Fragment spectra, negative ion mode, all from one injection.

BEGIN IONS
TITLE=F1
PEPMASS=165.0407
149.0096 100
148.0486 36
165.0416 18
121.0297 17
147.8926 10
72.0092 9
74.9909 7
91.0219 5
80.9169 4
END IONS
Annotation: Tentative composition C5H9O6-. This spectrum alone may not be enough to confirm it. The spectrum may be mixed. Elutes at 6.0 min. Energy setting: 40.
Peak assignments: 165.0416 precursor; 149.0096 C4H5O6- loss of CH4

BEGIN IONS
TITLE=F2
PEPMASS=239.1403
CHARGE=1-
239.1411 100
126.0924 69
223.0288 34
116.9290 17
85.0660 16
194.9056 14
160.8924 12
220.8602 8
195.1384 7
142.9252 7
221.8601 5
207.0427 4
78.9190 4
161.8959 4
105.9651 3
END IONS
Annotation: Tentative composition C12H19N2O3-. Elutes at 6.0 min. Energy setting: 40.

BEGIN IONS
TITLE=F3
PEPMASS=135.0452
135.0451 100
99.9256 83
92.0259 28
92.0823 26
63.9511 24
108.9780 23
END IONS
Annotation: Tentative composition C8H7O2-. The spectrum may be mixed. Elutes at 6.0 min. Energy setting: 40.

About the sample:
Mass spectrometer: Thermo Q Exactive HF-X Orbitrap
Study design: Mice were infected intraperitoneally with Escherichia coli and serum was collected 48 hours later to study changes in microbial metabolites. Infected mice are compared with uninfected controls by non-targeted metabolomics.
Method: negative ion data-dependent MS/MS
Run type: pooled QC
This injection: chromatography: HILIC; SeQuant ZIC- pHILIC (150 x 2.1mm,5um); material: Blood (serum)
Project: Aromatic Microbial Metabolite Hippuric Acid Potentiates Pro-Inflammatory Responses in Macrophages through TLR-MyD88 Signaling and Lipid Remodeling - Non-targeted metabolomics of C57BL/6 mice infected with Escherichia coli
